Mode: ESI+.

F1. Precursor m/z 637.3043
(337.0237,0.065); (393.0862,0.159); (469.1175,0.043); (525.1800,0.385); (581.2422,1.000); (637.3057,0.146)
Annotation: Tentatively CC(C)(C)c1ccc(OP2(=O)OCC3(CO2)COP(=O)(Oc2ccc(C(C)(C)C)cc2C(C)(C)C)OC3)c(C(C)(C)C)c1 (C33H50O8P2, [M+H]+). This scan alone may not settle the call. Elutes at 508 s.
Annotated peaks: 637.3057 C33H51O8P2+ precursor | 581.2422 C29H43O8P2+ loss of C4H8 | 525.1800 C25H35O8P2+ loss of C8H16 | 469.1175 C21H27O8P2+ loss of C12H24 | 393.0862 C15H23O8P2+ | 337.0237 C11H15O8P2+
Candidates for C33H50O8P2 [M+H]+, with the chance of each: CC(C)(C)c1ccc(OP2(=O)OCC3(CO2)COP(=O)(Oc2ccc(C(C)(C)C)cc2C(C)(C)C)OC3)c(C(C)(C)C)c1: 59% | something else: 41%

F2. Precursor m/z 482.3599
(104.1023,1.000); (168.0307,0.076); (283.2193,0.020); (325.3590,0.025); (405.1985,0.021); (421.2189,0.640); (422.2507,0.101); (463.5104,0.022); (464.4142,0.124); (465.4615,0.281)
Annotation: Ion formula C24H53NO6P+; adduct and structure open. This scan alone may not settle the call. Much of the strong signal is not assigned to this ion. Elutes at 508 s.

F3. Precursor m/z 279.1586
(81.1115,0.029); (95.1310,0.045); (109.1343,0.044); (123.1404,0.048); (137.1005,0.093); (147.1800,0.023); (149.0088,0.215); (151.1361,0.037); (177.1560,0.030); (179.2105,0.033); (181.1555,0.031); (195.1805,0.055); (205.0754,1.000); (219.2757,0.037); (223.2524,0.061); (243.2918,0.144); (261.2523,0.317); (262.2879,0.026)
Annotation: Ion formula C16H23O4+; adduct and structure open. This scan alone may not settle the call. Much of the strong signal is not assigned to this ion. Elutes at 524 s.

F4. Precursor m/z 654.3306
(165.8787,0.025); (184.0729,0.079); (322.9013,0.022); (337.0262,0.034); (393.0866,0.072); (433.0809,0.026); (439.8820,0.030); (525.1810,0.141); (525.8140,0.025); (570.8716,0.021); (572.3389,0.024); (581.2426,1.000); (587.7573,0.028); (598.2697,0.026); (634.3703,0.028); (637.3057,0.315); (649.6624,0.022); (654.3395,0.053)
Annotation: Ion formula probably C33H54NO8P2+. Elutes at 479 s.
Annotated peaks: 654.3395 C33H54NO8P2+ precursor | 637.3057 C33H51O8P2+ loss of NH3 | 581.2426 C29H43O8P2+ loss of C4H11N | 525.1810 C25H35O8P2+ loss of C8H19N | 393.0866 C15H23O8P2+ | 184.0729 C5H15NO4P+
Candidates for C33H50O8P2 [M+NH4]+, with the chance of each: CC(C)(C)c1ccc(OP2(=O)OCC3(CO2)COP(=O)(Oc2ccc(C(C)(C)C)cc2C(C)(C)C)OC3)c(C(C)(C)C)c1: 33% | something else: 67%

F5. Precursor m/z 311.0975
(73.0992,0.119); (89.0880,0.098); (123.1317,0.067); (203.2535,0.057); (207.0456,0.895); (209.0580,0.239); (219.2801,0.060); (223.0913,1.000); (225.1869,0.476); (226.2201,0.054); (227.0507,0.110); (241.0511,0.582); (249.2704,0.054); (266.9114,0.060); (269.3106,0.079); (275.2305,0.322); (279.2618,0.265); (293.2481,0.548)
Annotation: Likely siloxane background ion. This scan alone may not settle the call. Elutes at 505 s.

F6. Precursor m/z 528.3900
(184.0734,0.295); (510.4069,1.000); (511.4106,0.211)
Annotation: Ion formula probably C29H54NO7+. This scan alone may not settle the call. Much of the strong signal is not assigned to this ion. Elutes at 473 s.

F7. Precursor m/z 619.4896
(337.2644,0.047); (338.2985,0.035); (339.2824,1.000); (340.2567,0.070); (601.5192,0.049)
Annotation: Ion formula probably C36H68NaO6+. This scan alone may not settle the call. Elutes at 533 s.

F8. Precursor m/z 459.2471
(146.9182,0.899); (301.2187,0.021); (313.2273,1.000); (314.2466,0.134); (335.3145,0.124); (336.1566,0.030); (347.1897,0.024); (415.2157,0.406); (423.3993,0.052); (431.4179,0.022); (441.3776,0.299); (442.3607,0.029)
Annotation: Ion formula probably C21H41NaO7P+. This scan alone may not settle the call. Elutes at 461 s.

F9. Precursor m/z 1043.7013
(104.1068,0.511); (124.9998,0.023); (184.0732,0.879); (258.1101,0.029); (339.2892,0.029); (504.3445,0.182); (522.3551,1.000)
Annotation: Ion formula C52H105N2O14P2+; adduct and structure open. Likely class: Glycerophospholipids. Elutes at 470 s.
Annotated peaks: 504.3445 C26H51NO6P+ | 184.0732 C5H15NO4P+ | 104.1068 C5H14NO+

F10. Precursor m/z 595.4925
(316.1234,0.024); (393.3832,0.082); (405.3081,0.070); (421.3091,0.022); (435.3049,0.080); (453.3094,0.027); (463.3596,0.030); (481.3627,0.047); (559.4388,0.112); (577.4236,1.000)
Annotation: Ion formula probably C36H67O6+. This scan alone may not settle the call. Much of the strong signal is not assigned to this ion. Elutes at 506 s.

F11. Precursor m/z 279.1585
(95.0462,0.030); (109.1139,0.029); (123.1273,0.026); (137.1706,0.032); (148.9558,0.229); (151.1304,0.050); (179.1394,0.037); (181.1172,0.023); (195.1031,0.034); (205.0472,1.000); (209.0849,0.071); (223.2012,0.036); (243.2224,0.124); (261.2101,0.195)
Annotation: Ion formula C16H23O4+; adduct and structure open. This scan alone may not settle the call. Much of the strong signal is not assigned to this ion. Elutes at 477 s.

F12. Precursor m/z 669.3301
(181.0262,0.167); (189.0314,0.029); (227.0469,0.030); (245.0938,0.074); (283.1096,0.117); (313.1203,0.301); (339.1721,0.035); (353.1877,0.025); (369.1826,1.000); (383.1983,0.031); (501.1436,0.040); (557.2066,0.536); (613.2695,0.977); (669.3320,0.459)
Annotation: Mass differences fit C4H8 to 613.2695. Candidate ion formulas, none certain: C34H55O9P2+ (100% of fragment height). Elutes at 495 s.

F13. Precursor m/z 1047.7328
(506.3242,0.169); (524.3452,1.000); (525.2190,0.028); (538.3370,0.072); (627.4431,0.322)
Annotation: Ion formula C52H109N2O14P2+; adduct and structure open. This scan alone may not settle the call. Much of the strong signal is not assigned to this ion. Elutes at 551 s.

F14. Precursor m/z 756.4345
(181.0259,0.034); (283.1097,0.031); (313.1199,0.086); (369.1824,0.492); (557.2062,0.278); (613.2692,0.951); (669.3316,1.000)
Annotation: Candidate ion formulas, none certain: C33H67NNaO16+ (97% of fragment height). Elutes at 496 s.

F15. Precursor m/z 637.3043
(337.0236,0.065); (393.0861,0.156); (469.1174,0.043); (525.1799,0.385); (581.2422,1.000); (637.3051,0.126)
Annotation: Ion formula probably C33H51O8P2+. This ion alone may not settle the call. Elutes at 478 s.
Annotated peaks: 637.3051 C33H51O8P2+ precursor | 581.2422 C29H43O8P2+ loss of C4H8 | 525.1799 C25H35O8P2+ loss of C8H16 | 469.1174 C21H27O8P2+ loss of C12H24 | 393.0861 C15H23O8P2+ | 337.0236 C11H15O8P2+

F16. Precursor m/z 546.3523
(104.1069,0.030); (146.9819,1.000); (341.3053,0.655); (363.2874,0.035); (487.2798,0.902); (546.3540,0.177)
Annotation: Probably LPC 18:0, C26H54NO7P, as [M+Na]+. Elutes at 528 s.
Annotated peaks: 546.3540 C26H54NNaO7P+ precursor | 487.2798 C23H45NaO7P+ loss of C3H9N | 341.3053 C21H41O3+ | 146.9819 C2H5NaO4P+

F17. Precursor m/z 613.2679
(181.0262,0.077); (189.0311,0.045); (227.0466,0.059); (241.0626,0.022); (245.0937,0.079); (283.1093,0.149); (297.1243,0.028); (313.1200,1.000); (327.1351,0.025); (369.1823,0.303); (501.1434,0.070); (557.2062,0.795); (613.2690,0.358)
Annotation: Mass differences fit C4H8 to 557.2062. Candidate ion formulas, none certain: C30H47O9P2+ (100% of fragment height). Elutes at 540 s.

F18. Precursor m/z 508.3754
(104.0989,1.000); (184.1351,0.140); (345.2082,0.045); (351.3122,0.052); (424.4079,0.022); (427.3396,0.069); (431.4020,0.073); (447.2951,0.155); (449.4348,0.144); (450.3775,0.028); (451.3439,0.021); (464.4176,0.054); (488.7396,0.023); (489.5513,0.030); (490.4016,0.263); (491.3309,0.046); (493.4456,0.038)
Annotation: Ion formula probably C26H55NO6P+. Much of the strong signal is not assigned to this ion. Elutes at 517 s.

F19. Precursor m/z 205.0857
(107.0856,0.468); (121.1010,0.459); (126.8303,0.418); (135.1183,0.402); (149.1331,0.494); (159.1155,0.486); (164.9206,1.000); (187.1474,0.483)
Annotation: Ion formula probably C12H13O3+. This scan alone may not settle the call. Elutes at 535 s.

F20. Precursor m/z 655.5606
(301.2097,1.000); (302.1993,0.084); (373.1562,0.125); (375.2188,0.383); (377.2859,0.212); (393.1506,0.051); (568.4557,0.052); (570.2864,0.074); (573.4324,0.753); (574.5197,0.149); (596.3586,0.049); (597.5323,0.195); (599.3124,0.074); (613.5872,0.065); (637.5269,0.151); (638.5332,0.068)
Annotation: Ion formula probably C38H75N2O6+. Elutes at 541 s.

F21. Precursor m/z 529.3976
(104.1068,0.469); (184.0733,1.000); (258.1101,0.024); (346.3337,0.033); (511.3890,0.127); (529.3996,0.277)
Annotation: Candidate ion formulas, none certain: C32H53N2O4+ (89% of fragment height). The first would be C32H52N2O4 as [M+H]+. If C32H53N2O4+: peaks explained: 511.3890 C32H51N2O3+, 104.1068 C5H14NO+. Elutes at 468 s.

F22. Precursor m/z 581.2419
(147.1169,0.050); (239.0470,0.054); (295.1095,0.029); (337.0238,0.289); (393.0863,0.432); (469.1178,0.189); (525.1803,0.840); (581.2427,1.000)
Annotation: Mass differences fit C4H8 to 525.1803. Fragments with one fitting formula: 147.1169 C11H15+. Candidate ion formulas, none certain: C29H43O8P2+ (97% of fragment height). Elutes at 481 s.

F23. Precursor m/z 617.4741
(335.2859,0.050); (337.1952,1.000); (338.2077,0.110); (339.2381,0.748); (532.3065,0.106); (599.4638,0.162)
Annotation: Mass differences fit H2O to 599.4638. Candidate ion formulas, none certain: C33H65N2O8+ (83% of fragment height). Elutes at 494 s.

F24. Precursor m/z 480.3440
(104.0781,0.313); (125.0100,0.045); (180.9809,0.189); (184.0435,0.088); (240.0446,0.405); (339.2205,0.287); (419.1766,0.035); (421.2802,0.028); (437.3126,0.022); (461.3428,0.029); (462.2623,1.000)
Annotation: Ion formula probably C24H51NO6P+. This scan alone may not settle the call. Much of the strong signal is not assigned to this ion. Elutes at 493 s.

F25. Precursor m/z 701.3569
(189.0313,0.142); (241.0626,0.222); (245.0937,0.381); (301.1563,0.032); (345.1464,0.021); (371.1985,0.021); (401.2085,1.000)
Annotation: Ion formula probably C35H59O10P2+. Elutes at 516 s.
Annotated peaks: 401.2085 C20H34O6P+ | 245.0937 C11H18O4P+ | 241.0626 C11H14O4P+ | 189.0313 C7H10O4P+

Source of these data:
Source: Homo sapiens
Instrument: LTQ Velos ETD
Sample: material: blood plasma; method: LC-MS/MS lipidomics, positive mode; clinical group: undiagnosed disease network participant (proband or relative)
Data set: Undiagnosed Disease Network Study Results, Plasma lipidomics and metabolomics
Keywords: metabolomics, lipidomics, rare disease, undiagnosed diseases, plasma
